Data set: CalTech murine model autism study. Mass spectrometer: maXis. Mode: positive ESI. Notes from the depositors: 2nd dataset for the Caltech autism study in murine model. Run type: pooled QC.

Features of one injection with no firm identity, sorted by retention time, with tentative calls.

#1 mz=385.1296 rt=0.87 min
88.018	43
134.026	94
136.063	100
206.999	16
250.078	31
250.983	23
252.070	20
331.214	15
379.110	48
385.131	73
Tentatively S-adenosylhomocysteine, Nc1ncnc2c1ncn2C1OC(CSCCC(N)C(=O)O)C(O)C1O (C14H20N6O5S, [M+H]+). Likely class: 5'-deoxyribonucleosides.
Ranked candidates for C14H20N6O5S [M+H]+: 0.58 S-adenosylhomocysteine, Nc1ncnc2c1ncn2C1OC(CSCCC(N)C(=O)O)C(O)C1O | 0.03 Nc1ncnc2c1ncn2C1OC(C(S)CCC(N)C(=O)O)C(O)C1O | 0.03 CNC(CSCC1OC(n2cnc3c(N)ncnc32)C(O)C1O)C(=O)O (in silico) | 0.36 not listed

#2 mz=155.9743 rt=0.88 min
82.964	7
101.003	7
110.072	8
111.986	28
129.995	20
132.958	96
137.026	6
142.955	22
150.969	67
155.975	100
Likely inorganic or metal-containing ion.

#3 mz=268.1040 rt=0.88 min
136.062	100	C5H6N5+ protonated adenine
137.046	84	C5H5N4O+
138.048	9
268.104	58	C10H14N5O4+ (precursor)
Likely Adenosine, Nc1ncnc2c1ncn2C1OC(CO)C(O)C1O (C10H13N5O4, [M+H]+). Likely class: Purine nucleosides.
Ranked candidates for C10H13N5O4 [M+H]+: 0.81 Adenosine, Nc1ncnc2c1ncn2C1OC(CO)C(O)C1O | 0.19 not listed

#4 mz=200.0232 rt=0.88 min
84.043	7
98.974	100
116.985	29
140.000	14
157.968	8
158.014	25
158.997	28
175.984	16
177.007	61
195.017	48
Reads as calcium adduct ion (CaC6H10NO4+).

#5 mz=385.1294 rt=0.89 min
134.027	70	C4H8NO2S+ from *SCCC(N)C(=O)O
135.033	9
136.061	100
137.047	8
250.076	33
250.979	9
307.092	9
370.103	12
379.110	13
385.129	63	C14H21N6O5S+ (precursor)
Likely S-adenosylhomocysteine, Nc1ncnc2c1ncn2C1OC(CSCCC(N)C(=O)O)C(O)C1O (C14H20N6O5S, [M+H]+). Likely class: 5'-deoxyribonucleosides.
Ranked candidates for C14H20N6O5S [M+H]+: 0.78 S-adenosylhomocysteine, Nc1ncnc2c1ncn2C1OC(CSCCC(N)C(=O)O)C(O)C1O | 0.04 Nc1ncnc2c1N=NC2C1OC(CSCCC(N)C(=O)O)C(O)C1O | 0.18 not listed

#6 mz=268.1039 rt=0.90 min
119.035	4
136.062	95	C5H6N5+ protonated adenine
137.046	100	C5H5N4O+
268.104	52	C10H14N5O4+ (precursor)
Likely Adenosine, Nc1ncnc2c1ncn2C1OC(CO)C(O)C1O (C10H13N5O4, [M+H]+). Likely class: Purine nucleosides.
Ranked candidates for C10H13N5O4 [M+H]+: 0.81 Adenosine, Nc1ncnc2c1ncn2C1OC(CO)C(O)C1O | 0.19 not listed

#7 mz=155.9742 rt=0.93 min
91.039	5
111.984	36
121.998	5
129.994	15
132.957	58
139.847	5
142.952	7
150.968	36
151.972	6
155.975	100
Likely inorganic or metal-containing ion.

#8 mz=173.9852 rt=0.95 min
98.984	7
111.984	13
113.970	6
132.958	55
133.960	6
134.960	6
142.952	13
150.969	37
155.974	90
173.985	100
Likely inorganic or metal-containing ion.

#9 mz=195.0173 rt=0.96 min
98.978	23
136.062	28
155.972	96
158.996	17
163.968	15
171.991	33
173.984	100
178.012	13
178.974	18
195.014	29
Likely inorganic or metal-containing ion.

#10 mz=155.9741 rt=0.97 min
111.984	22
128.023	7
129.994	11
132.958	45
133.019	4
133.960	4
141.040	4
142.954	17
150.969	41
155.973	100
Likely inorganic or metal-containing ion.

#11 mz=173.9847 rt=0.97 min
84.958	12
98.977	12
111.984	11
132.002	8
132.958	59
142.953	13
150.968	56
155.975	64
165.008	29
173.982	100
Likely inorganic or metal-containing ion.

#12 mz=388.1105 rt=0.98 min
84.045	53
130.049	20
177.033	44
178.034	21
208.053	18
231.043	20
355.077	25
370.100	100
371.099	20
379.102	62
Neutral losses: H2O to 370.100.

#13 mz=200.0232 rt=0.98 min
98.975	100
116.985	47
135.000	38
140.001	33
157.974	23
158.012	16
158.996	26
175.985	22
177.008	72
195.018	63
Reads as calcium adduct ion (CaC6H10NO4+).

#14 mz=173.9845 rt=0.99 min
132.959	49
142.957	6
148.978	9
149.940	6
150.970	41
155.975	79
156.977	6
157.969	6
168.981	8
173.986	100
Likely inorganic or metal-containing ion.

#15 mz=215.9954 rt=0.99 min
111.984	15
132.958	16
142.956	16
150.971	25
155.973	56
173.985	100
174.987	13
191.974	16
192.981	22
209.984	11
Likely inorganic or metal-containing ion.

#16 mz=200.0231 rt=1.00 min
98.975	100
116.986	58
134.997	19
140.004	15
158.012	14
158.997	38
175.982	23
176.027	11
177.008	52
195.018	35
Reads as calcium adduct ion (CaC6H10NO4+).

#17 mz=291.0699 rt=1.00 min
134.044	10	C4H8NO4+
141.049	10	C2H9N2O5+
158.965	10
159.029	100
189.011	15
190.990	10
225.035	11
272.124	10
287.925	12
291.073	31	C10H12N4NaO5+ (precursor)
Likely Inosine, O=c1nc[nH]c2c1ncn2C1OC(CO)C(O)C1O (C10H12N4O5, [M+Na]+). Likely class: Purine nucleosides. Another ion of the same compound would help confirm this.

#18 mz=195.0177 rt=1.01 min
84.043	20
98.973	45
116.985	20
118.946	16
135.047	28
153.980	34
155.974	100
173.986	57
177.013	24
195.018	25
Likely inorganic or metal-containing ion. A better scan would help confirm this.

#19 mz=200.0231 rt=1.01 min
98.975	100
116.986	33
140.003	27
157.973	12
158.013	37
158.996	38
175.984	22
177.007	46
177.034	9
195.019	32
Reads as calcium adduct ion (CaC6H10NO4+).

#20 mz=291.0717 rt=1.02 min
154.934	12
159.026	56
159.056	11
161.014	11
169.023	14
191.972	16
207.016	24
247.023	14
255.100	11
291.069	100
Tentative composition C10H12N4NaO5+. Another ion of the same compound would help confirm this.

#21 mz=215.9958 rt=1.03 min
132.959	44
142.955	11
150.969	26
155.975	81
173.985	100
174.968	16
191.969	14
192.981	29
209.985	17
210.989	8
Likely inorganic or metal-containing ion.

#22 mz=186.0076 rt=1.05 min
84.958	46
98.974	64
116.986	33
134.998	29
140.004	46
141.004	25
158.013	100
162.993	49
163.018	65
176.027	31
Reads as calcium adduct ion (CaC6H7N2ONa+). A better scan would help confirm this.

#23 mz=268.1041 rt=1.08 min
119.034	4
136.062	94	C5H6N5+ protonated adenine
137.046	100	C5H5N4O+
138.048	5
268.104	49	C10H14N5O4+ (precursor)
Likely Adenosine, Nc1ncnc2c1ncn2C1OC(CO)C(O)C1O (C10H13N5O4, [M+H]+). Likely class: Purine nucleosides.
Ranked candidates for C10H13N5O4 [M+H]+: 0.81 Adenosine, Nc1ncnc2c1ncn2C1OC(CO)C(O)C1O | 0.19 not listed

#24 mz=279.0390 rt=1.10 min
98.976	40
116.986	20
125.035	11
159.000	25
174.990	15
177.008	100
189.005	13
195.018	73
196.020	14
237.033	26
Neutral losses: C6H10O5 to 116.986, C6H12O6 to 98.976.

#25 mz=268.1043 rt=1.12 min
136.062	79	C5H6N5+ protonated adenine
137.046	100	C5H5N4O+
138.047	4
268.105	53	C10H14N5O4+ (precursor)
Likely Adenosine, Nc1ncnc2c1ncn2C1OC(CO)C(O)C1O (C10H13N5O4, [M+H]+). Likely class: Purine nucleosides.
Ranked candidates for C10H13N5O4 [M+H]+: 0.81 Adenosine, Nc1ncnc2c1ncn2C1OC(CO)C(O)C1O | 0.19 not listed

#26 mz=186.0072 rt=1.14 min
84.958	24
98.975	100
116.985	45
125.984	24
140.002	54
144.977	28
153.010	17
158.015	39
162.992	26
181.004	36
Reads as calcium adduct ion (CaC6H7N2ONa+).

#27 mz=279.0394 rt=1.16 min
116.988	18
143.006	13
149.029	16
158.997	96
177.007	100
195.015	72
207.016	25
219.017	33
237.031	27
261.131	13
Neutral losses: C2H4O2 to 219.017, C6H10O5 to 116.988.

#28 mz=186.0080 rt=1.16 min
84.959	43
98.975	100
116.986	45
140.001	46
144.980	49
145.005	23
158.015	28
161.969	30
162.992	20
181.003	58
Reads as calcium adduct ion (CaC6H7N2ONa+).

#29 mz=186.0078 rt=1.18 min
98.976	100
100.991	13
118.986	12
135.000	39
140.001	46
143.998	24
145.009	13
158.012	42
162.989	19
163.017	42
Reads as calcium adduct ion (CaC6H7N2ONa+).

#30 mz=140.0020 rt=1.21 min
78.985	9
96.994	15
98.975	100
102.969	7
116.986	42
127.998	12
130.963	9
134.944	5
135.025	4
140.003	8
Likely inorganic or metal-containing ion.
